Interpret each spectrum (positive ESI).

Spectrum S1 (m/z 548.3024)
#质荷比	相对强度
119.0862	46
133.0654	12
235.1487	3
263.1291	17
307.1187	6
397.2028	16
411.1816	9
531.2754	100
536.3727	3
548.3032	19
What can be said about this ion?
Likely formula C33H38O6 ([M+NH4]+, ion C33H42NO6+). Retention time: 132 s.
Peak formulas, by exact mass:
548.3032 C33H42NO6+ (precursor)
531.2754 C33H39O6+ loss of NH3
411.1816 C24H27O6+
397.2028 C24H29O5+
307.1187 C16H19O6+
263.1291 C15H19O4+
133.0654 C9H9O+
119.0862 C9H11+

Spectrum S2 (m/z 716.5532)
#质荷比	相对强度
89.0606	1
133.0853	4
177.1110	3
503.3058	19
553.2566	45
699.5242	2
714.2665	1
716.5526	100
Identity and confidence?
Likely formula C36H74O12 ([M+NH4]+, ion C36H78NO12+). Retention time: 134 s.

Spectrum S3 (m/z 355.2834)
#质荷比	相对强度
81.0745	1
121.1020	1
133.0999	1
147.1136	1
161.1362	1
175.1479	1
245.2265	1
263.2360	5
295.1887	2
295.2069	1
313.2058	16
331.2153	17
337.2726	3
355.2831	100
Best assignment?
The ion is C19H40NaO4+. Another ion of the same compound would help confirm this. Retention time: 135 s.

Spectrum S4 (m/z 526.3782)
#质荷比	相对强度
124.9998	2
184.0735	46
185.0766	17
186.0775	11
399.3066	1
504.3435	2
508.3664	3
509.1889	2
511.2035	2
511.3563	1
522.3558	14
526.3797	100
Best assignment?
The ion is C26H55NO7P+. Likely class: Glycerophospholipids. The selected precursor is its M+2 isotope peak. Retention time: 136 s.

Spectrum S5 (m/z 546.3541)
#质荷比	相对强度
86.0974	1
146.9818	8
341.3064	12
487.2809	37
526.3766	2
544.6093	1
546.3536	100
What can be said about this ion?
Likely the lipid LPC 18:0 (C26H54NO7P, [M+Na]+). Retention time: 136 s.
Peak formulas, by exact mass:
546.3536 C26H54NNaO7P+ (precursor)
487.2809 C23H45NaO7P+ loss of C3H9N
341.3064 C21H41O3+
146.9818 C2H5NaO4P+

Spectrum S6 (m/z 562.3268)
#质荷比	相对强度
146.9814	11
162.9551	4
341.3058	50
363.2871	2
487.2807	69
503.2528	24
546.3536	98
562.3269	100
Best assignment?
Best ion formula, uncertain: C26H54KNO7P+. Likely class: Glycerophospholipids. Another ion of the same compound would help confirm this. Retention time: 137 s.
Peak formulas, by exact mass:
562.3269 C26H54KNO7P+ (precursor)
503.2528 C23H45KO7P+ loss of C3H9N
341.3058 C21H41O3+
162.9551 C2H5KO4P+

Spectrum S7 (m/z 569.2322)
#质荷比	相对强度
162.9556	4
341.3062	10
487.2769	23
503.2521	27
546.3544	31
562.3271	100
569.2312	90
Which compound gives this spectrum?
Best ion formula, uncertain: C33H38KO6+. Another ion of the same compound would help confirm this. Some main peaks are unassigned, so the spectrum may be mixed. Retention time: 137 s.

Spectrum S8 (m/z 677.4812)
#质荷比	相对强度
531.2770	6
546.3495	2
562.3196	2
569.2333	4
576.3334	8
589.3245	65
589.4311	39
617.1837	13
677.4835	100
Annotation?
Best ion formula, uncertain: C34H70NaO11+. Another ion of the same compound would help confirm this. Retention time: 137 s.

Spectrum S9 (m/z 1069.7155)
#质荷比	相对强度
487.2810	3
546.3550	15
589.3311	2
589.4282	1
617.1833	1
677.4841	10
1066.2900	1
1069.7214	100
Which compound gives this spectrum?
The ion is C52H108N2NaO14P2+. Another ion of the same compound would help confirm this. Retention time: 137 s.

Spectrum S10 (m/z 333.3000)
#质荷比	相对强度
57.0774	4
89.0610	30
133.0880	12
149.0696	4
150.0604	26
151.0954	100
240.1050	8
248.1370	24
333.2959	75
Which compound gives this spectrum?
Ranked ion formulas (unconfirmed): C19H41O4+ (score 0.11, explains 27%). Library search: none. Retention time: 138 s.

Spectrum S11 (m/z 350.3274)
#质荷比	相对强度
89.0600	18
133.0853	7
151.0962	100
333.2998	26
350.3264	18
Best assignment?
[M+NH4]+ of C19H40O4; a weak lead is 2-[2-(2-tridecoxyethoxy)ethoxy]ethanol, CCCCCCCCCCCCCOCCOCCOCCO or something close to it. Likely class: Organooxygen compounds. Retention time: 139 s.
Candidates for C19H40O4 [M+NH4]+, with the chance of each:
51% 2-[2-(2-tridecoxyethoxy)ethoxy]ethanol, CCCCCCCCCCCCCOCCOCCOCCO
49% other
Peak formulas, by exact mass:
350.3264 C19H44NO4+ (precursor)
333.2998 C19H41O4+ loss of NH3
151.0962 C6H15O4+

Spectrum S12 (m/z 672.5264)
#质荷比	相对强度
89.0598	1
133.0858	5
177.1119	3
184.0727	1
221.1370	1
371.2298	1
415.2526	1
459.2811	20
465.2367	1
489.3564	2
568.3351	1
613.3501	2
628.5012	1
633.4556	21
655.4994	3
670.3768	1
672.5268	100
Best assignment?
Likely formula C34H70O11 ([M+NH4]+, ion C34H74NO11+). A better scan would help confirm this. Retention time: 140 s.
Candidates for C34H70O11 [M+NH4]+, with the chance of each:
25% CCCCCCCCCCCCCCOCCOCCOCCOCCOCCOCCOCCOCCOCCOCCO
4% CCCCCCCCCCCCC(C)OCCOCCOCCOCCOCCOCCOCCOCCOCCOCCO (in silico)
71% other
Peak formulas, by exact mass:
672.5268 C34H74NO11+ (precursor)
655.4994 C34H71O11+ loss of NH3
459.2811 C20H43O11+
415.2526 C18H39O10+
221.1370 C10H21O5+
177.1119 C8H17O4+
133.0858 C6H13O3+
89.0598 C4H9O2+

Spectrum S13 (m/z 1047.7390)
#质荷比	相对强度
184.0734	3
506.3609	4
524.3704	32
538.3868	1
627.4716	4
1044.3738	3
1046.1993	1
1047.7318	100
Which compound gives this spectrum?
The ion is C52H109N2O14P2+. Retention time: 145 s.

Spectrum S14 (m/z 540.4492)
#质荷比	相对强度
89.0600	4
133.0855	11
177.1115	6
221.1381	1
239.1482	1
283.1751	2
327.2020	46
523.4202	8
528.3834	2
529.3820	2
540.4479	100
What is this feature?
Likely formula C28H58O8 ([M+NH4]+, ion C28H62NO8+). Retention time: 147 s.
Candidates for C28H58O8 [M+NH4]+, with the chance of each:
26% CCCCCCCCCCCCCCOCCOCCOCCOCCOCCOCCOCCO
6% CCCCCCCCCCCCC(C)OCCOCCOCCOCCOCCOCCOCCO (in silico)
68% other
Peak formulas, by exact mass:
540.4479 C28H62NO8+ (precursor)
523.4202 C28H59O8+ loss of NH3
327.2020 C14H31O8+

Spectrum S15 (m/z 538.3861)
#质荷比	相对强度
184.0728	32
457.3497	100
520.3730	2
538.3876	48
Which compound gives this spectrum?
Best ion formula, uncertain: C27H57NO7P+. Retention time: 156 s.

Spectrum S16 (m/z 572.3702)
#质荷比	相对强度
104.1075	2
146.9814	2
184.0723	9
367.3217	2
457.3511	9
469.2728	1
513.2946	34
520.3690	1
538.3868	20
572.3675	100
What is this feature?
A weak lead: LPC 20:1, C28H56NO7P, [M+Na]+. Retention time: 156 s.
Peak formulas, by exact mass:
572.3675 C28H56NNaO7P+ (precursor)
513.2946 C25H47NaO7P+ loss of C3H9N
367.3217 C23H43O3+
146.9814 C2H5NaO4P+
104.1075 C5H14NO+

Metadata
Organism: Mus musculus
Study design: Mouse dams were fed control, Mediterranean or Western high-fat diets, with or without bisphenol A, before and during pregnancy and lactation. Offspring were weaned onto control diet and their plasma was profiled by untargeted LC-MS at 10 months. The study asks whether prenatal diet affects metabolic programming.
Sample: material: plasma; time: 10 months; treatment: maternal control diet plus BPA
Dataset: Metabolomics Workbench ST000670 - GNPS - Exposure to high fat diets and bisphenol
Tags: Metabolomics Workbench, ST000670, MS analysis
